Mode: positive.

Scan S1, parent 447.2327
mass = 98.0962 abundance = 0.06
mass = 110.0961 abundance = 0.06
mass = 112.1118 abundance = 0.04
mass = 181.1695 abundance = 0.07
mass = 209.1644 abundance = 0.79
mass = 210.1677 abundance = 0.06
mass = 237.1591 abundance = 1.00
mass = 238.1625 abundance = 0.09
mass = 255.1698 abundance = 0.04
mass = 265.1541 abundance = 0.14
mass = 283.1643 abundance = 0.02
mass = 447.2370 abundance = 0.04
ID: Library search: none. Tentative formulas, best first: C20H35N2O9+, score 0.69. If C20H35N2O9+: peaks explained: 265.1541 C14H21N2O3+, 237.1591 C13H21N2O2+, 209.1644 C12H21N2O+, 181.1695 C11H21N2+, 110.0961 C7H12N+, 98.0962 C6H12N+. RT = 3.5 min

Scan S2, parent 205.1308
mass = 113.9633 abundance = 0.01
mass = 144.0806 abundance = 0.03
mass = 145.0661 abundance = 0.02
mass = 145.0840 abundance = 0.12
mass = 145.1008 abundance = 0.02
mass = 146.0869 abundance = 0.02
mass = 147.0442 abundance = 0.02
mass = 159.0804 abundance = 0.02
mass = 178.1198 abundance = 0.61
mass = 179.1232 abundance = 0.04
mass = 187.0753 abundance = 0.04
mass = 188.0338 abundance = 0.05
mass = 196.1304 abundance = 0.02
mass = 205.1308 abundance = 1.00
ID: Ion formula C10H18N2NaO+; adduct and structure open. This scan alone may not settle the call. (p = 0.93). RT = 3.6 min.
Annotated peaks: 178.1198 C9H17NNaO+ (loss of HCN); 205.1308 C10H18N2NaO+ (precursor)

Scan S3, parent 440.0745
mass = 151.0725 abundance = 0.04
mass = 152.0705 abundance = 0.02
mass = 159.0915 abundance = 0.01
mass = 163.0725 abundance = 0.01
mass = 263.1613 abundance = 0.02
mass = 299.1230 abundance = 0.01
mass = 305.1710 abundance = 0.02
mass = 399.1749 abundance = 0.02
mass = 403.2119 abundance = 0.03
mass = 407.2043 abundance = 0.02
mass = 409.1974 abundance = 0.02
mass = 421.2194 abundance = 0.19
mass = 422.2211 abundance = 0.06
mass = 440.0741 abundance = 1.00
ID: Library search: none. No formula scored well. Fragments with one fitting formula: 159.0915 C10H11N2+, 152.0705 C8H10NO2+. RT = 3.6 min

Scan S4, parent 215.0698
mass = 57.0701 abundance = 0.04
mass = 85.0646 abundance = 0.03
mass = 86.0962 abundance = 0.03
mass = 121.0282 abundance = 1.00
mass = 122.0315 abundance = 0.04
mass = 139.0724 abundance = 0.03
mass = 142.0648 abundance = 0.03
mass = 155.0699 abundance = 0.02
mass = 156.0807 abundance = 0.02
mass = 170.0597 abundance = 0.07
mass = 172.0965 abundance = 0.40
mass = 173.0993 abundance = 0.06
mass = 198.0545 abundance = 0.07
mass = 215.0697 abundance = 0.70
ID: C13H11O3+; most likely C13H10O3 as [M+H]+. No structure assigned. (p = 0.88). RT = 3.6 min.
Annotated peaks: 121.0282 C7H5O2+ (loss of C6H6O); 215.0697 C13H11O3+ (precursor)
Ranked candidates for C13H10O3 [M+H]+: 30% Phenyl salicylate, O=C(Oc1ccccc1)c1ccccc1O; 13% 4,4'-Dihydroxybenzophenone, O=C(c1ccc(O)cc1)c1ccc(O)cc1; 7% 2-phenylperoxybenzaldehyde, O=Cc1ccccc1OOc1ccccc1; 50% something else

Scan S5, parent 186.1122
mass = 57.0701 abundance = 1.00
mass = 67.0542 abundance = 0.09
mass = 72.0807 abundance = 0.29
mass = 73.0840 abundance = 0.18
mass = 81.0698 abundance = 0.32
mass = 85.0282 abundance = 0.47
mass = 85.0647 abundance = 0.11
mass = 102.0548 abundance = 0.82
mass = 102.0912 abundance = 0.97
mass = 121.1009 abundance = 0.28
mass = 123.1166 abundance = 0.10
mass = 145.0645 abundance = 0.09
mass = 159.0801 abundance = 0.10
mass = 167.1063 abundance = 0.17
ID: C9H16NO3+; most likely C9H15NO3 as [M+H]+. No structure assigned. (p = 0.81). RT = 3.6 min.
Annotated peaks: 57.0701 C4H9+ (loss of C5H7NO3); 67.0542 C5H7+ (loss of C4H9NO3); 72.0807 C4H10N+ (loss of C5H6O3); 81.0698 C6H9+ (loss of C3H7NO3); 85.0282 C4H5O2+ (loss of C5H11NO); 85.0647 C5H9O+ (loss of C4H7NO2); 102.0548 C4H8NO2+ (loss of C5H8O); 102.0912 C5H12NO+ (loss of C4H4O2)
Ranked candidates for C9H15NO3 [M+H]+: 7% CC(=O)CC(=O)NC(=O)CC(C)C (in silico); 6% 2-methyl-N-(3-oxobutanoyl)butanamide, CCC(C)C(=O)NC(=O)CC(C)=O; 4% N-(3-oxobutanoyl)pentanamide, CCCCC(=O)NC(=O)CC(C)=O; 83% something else

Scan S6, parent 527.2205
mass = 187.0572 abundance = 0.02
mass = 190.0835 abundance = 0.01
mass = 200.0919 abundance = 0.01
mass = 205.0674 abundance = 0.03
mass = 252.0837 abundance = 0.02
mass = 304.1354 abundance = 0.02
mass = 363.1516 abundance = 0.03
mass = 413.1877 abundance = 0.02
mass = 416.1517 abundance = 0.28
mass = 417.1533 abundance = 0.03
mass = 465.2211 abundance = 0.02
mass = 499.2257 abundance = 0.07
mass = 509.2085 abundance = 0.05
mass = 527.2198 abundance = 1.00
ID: Best ion formula, uncertain: C22H36N2NaO11+. (p = 0.51). RT = 3.7 min.
Annotated peaks: 187.0572 C6H12NaO5+; 190.0835 C9H13NNaO2+; 200.0919 C9H14NO4+; 205.0674 C6H14NaO6+; 252.0837 C10H15NNaO5+; 304.1354 C11H23NNaO7+; 363.1516 C16H24N2NaO6+ (loss of C6H12O5); 413.1877 C17H30N2NaO8+ (loss of C5H6O3); 416.1517 C16H27NNaO10+ (loss of C6H9NO); 465.2211 C21H34N2NaO8+ (loss of CH2O3); 499.2257 C21H36N2NaO10+ (loss of CO); 509.2085 C22H34N2NaO10+ (loss of H2O); 527.2198 C22H36N2NaO11+ (precursor)

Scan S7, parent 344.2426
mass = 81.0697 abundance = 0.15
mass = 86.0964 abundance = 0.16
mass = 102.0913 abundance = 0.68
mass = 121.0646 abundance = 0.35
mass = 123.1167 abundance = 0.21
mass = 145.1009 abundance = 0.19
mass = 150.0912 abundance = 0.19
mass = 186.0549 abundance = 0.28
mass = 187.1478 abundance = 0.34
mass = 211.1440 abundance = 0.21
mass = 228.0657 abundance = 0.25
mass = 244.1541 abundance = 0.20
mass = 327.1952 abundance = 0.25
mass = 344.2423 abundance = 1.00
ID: Best ion formula, uncertain: C18H34NO5+. (p = 0.57). RT = 3.7 min.
Annotated peaks: 81.0697 C6H9+; 86.0964 C5H12N+; 102.0913 C5H12NO+; 121.0646 C8H9O+; 123.1167 C9H15+; 145.1009 C11H13+ (loss of C7H21NO5); 150.0912 C9H12NO+ (loss of C9H22O4); 187.1478 C14H19+ (loss of C4H15NO5); 244.1541 C12H22NO4+ (loss of C6H12O); 344.2423 C18H34NO5+ (precursor)
Ranked candidates for C18H30O5 [M+NH4]+: 21% CC1C(O)C=C2CCCCC2C1CCC(O)CC(O)CC(=O)O; 79% something else

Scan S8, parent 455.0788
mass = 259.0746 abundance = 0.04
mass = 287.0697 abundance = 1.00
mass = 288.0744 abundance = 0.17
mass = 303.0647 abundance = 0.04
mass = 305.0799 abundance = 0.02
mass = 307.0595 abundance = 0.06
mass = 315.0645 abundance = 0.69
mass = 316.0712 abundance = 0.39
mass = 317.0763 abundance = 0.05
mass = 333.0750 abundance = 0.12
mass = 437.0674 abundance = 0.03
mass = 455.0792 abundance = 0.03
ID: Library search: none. No formula scored well. RT = 3.7 min

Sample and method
Organism or sample type: Alternaria
Acquired on: Q Exactive
Material: fungal culture extract
Extract: ethyl acetate
Time: 3 weeks
Method: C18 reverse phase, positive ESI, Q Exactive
Data set: Chemical and Genetic Fungal Diversity
Keywords: LCMS, ALTERNARIA
Repository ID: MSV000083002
